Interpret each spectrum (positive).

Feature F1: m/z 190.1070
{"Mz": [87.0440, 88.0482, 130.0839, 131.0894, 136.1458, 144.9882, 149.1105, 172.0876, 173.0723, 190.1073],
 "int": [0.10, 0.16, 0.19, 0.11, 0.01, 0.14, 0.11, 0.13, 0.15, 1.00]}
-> Composition C8H16NO4+; not identified further. This scan alone may not settle the call. RT = 9.2 min

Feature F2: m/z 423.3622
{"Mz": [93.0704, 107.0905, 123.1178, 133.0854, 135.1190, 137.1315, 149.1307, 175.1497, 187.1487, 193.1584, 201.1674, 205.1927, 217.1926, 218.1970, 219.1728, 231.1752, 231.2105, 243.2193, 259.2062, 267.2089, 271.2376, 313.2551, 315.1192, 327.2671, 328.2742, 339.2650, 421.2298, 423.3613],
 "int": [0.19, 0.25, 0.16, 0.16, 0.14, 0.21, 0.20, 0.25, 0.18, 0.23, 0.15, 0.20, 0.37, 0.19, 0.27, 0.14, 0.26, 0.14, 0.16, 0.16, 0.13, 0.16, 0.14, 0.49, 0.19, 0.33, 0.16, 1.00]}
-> Tentative composition C30H47O+. RT = 8.8 min

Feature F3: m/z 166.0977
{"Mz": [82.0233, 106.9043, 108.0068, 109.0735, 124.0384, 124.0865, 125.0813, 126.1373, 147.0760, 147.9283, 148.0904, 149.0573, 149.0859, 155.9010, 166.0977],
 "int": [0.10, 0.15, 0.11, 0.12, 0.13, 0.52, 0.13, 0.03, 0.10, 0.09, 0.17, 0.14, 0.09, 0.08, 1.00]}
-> Tentative composition C8H12N3O+. This scan alone may not settle the call. RT = 9.3 min

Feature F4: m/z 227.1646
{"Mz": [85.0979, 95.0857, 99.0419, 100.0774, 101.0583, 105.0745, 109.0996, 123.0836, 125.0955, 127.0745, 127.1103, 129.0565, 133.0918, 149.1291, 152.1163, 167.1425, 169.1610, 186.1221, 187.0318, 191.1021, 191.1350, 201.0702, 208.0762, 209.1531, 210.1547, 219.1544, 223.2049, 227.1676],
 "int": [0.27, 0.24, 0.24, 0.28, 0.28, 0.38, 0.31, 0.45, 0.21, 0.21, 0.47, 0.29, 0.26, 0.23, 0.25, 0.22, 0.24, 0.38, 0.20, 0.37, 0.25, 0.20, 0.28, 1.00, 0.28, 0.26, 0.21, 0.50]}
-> Losses from the precursor: H2O to 209.1531, C2H4O2 to 167.1425. By mass alone: 95.0857 C7H11+. RT = 6.3 min

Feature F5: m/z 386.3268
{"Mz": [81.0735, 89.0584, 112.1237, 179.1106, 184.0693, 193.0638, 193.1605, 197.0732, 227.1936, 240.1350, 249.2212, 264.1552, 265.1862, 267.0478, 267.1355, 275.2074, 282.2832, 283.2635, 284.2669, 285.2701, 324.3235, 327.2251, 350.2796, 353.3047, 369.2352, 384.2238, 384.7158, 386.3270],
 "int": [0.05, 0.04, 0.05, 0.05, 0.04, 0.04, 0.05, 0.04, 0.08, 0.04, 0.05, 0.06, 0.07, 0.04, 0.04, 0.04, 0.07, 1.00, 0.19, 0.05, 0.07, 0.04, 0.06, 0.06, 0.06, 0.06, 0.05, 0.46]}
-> Tentative composition C22H44NO4+. RT = 6.6 min.
Peak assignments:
  283.2635 C18H35O2+
  386.3270 precursor

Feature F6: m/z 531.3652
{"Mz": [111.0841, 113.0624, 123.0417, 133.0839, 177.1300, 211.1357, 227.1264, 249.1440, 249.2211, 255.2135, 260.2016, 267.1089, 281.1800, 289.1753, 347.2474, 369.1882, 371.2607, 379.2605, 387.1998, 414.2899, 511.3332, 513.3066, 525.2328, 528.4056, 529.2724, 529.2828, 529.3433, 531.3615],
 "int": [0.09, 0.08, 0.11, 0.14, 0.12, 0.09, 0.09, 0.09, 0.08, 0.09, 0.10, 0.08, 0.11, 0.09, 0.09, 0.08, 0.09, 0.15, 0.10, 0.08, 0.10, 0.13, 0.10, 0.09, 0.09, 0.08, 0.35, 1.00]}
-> Unknown. RT = 6.3 min

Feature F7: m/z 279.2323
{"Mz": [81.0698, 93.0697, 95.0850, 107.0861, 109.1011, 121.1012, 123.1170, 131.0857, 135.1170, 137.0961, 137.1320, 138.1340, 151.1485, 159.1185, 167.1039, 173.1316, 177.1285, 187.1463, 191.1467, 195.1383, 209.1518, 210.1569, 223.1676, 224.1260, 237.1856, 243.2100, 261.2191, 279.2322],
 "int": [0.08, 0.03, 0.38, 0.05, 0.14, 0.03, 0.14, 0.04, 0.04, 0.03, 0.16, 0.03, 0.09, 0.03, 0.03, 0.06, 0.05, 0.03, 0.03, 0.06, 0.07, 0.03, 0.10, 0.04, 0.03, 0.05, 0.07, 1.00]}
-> Composition C18H31O2+; not identified further. Class: Fatty Acyls. RT = 6.3 min.
Peak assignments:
  81.0698 C6H9+
  93.0697 C7H9+
  95.0850 C7H11+
  107.0861 C8H11+
  109.1011 C8H13+
  121.1012 C9H13+
  123.1170 C9H15+
  131.0857 C10H11+
  135.1170 C10H15+
  137.0961 C9H13O+
  137.1320 C10H17+
  151.1485 C11H19+
  177.1285 C12H17O+
  195.1383 C12H19O2+
  237.1856 C15H25O2+
  243.2100 C18H27+
  279.2322 precursor

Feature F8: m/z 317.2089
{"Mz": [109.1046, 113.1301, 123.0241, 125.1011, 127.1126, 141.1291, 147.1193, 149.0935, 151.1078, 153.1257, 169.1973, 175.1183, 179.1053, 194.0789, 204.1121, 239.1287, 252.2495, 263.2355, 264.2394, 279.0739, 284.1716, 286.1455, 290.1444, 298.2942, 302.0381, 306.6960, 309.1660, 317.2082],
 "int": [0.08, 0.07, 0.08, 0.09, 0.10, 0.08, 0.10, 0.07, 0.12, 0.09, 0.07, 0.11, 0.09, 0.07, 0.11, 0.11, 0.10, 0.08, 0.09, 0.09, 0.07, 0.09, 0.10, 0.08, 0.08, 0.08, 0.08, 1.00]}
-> Composition C18H30NaO3+; not identified further. This ion alone may not settle the call. RT = 6.5 min

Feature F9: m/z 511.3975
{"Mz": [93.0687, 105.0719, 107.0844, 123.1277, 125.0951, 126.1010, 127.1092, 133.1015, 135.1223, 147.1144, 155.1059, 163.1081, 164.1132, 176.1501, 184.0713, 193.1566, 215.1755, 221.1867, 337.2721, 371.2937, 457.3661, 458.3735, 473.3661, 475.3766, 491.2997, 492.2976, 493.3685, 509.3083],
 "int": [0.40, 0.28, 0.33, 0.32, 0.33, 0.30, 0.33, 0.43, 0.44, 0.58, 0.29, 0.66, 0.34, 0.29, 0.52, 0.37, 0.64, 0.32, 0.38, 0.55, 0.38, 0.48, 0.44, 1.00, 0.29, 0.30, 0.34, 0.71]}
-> Losses from the precursor: 2 H2O to 475.3766, 3 H2O to 457.3661. By mass alone: 133.1015 C10H13+. RT = 6.1 min

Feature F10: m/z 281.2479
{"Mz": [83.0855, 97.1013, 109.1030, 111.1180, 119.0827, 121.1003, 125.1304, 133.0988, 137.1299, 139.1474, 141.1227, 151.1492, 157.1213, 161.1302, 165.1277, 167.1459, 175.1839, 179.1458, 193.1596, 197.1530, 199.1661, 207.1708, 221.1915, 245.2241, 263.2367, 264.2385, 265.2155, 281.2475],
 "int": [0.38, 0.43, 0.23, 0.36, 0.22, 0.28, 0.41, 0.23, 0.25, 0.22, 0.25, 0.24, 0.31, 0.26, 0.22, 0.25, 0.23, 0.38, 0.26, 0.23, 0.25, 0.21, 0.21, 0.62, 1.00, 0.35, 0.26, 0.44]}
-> Composition C18H33O2+; not identified further. RT = 6.4 min

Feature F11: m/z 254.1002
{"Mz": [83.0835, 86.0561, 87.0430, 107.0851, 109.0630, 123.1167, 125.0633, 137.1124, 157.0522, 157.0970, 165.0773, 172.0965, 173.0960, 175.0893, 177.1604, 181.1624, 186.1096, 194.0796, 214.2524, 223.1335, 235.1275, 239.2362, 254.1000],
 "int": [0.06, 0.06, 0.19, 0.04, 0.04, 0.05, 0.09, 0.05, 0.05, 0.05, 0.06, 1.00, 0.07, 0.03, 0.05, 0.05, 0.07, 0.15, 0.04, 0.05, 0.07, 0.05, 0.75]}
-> [M+Na]+ of C10H17NO5; best candidate, uncertain: 2-[acetyl(2-acetyloxyethyl)amino]ethyl acetate, CC(=O)OCCN(CCOC(C)=O)C(C)=O. RT = 8.7 min.
Peak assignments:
  87.0430 C4H7O2+
  107.0851 C8H11+
  109.0630 C5H10NaO+
  123.1167 C9H15+
  172.0965 C8H14NO3+
  194.0796 C8H13NNaO3+
  254.1000 precursor
Candidates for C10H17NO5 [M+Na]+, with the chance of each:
  2-[acetyl(2-acetyloxyethyl)amino]ethyl acetate, CC(=O)OCCN(CCOC(C)=O)C(C)=O 0.52
  something else 0.48

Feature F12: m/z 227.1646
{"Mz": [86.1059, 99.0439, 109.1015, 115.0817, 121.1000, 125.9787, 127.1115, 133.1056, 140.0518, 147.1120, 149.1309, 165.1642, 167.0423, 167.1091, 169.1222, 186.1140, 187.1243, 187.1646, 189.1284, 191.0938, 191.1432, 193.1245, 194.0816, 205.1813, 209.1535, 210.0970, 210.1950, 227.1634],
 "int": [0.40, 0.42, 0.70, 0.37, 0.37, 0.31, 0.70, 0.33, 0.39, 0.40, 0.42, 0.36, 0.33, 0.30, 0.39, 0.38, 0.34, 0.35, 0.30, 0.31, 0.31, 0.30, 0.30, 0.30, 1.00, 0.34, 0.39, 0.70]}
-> Composition C13H23O3+; not identified further. Some main peaks are unassigned, so the spectrum may be mixed. RT = 6.3 min

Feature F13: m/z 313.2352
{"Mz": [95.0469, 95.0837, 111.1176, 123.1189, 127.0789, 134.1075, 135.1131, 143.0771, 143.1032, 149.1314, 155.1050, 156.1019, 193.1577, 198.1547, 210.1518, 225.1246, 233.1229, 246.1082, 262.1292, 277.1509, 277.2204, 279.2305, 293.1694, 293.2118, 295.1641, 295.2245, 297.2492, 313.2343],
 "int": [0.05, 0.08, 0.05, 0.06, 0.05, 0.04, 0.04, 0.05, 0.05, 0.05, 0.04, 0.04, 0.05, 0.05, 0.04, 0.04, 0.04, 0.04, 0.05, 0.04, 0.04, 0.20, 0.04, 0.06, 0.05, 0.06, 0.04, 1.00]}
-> Losses from the precursor: H2O to 295.2245. By mass alone: 111.1176 C8H15+. RT = 6.2 min

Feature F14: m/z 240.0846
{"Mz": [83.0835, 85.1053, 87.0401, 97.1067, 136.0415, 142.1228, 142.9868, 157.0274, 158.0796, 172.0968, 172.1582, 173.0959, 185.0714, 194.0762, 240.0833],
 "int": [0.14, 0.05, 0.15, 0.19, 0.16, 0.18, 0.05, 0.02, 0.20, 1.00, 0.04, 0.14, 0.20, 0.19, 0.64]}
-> Tentative composition C9H15NNaO5+. This ion alone may not settle the call. RT = 9.3 min

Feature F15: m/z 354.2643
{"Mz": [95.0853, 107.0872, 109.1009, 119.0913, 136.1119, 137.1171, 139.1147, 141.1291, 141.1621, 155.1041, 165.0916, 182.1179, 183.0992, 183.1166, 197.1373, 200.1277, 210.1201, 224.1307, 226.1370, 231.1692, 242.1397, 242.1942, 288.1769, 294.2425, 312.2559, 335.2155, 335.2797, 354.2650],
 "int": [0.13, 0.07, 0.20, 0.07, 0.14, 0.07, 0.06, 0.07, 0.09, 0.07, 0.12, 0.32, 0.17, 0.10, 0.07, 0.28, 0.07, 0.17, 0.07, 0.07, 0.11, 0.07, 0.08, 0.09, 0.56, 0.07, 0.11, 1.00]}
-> Composition C20H36NO4+; not identified further. RT = 6.3 min

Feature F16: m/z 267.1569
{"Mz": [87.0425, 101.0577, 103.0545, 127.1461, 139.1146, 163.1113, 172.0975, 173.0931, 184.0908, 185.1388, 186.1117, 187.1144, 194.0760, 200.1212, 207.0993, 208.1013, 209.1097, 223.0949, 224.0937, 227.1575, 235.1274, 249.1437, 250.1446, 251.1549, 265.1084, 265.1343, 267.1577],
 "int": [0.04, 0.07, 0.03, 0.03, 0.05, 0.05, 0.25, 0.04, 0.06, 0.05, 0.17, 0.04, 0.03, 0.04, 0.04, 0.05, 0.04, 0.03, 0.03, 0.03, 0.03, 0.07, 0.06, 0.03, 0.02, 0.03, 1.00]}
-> Unknown. RT = 9.0 min

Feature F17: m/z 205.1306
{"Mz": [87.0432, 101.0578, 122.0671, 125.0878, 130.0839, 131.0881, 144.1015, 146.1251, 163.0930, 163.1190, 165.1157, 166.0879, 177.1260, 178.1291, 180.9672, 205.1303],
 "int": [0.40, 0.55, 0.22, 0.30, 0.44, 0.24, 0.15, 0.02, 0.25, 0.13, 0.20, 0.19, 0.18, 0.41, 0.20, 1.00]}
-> Losses from the precursor: C2H2O to 163.1190. RT = 9.2 min

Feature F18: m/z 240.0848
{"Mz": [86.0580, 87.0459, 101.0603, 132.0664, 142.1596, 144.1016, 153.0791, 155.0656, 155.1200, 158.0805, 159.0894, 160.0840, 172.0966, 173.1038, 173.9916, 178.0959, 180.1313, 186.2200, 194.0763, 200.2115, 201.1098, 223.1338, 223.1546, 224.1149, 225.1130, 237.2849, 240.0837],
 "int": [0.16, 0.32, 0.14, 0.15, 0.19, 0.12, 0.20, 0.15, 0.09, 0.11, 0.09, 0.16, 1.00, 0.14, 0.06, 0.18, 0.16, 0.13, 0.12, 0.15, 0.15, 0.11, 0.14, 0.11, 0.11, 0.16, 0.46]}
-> Tentative composition C9H15NNaO5+. This ion alone may not settle the call. RT = 9.3 min

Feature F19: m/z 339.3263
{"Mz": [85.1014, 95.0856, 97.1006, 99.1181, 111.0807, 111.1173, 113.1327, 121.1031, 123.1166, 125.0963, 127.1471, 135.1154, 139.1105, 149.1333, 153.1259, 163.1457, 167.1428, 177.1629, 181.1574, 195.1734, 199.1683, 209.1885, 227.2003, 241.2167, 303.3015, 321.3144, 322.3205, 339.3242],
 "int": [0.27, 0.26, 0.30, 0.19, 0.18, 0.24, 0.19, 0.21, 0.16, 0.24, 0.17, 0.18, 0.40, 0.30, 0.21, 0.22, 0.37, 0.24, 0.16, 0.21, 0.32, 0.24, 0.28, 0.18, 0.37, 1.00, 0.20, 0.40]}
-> C22H43O2+; most likely C22H42O2 as [M+H]+. No structure assigned. RT = 8.0 min.
Peak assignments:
  85.1014 C6H13+
  95.0856 C7H11+
  97.1006 C7H13+
  111.0807 C7H11O+
  111.1173 C8H15+
  113.1327 C8H17+
  123.1166 C9H15+
  125.0963 C8H13O+
  127.1471 C9H19+
  149.1333 C11H17+
  167.1428 C11H19O+
  177.1629 C13H21+
  181.1574 C12H21O+
  195.1734 C13H23O+
  199.1683 C12H23O2+
  209.1885 C14H25O+
  227.2003 C14H27O2+
  241.2167 C15H29O2+
  321.3144 C22H41O+
  339.3242 precursor

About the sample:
Organism: Homo sapiens
Mass spectrometer: maXis
Material: house wall surface swab
Dataset: Amazon urbanization skin and environmental samples
Keywords: Amazon, skin, environment, urbanization
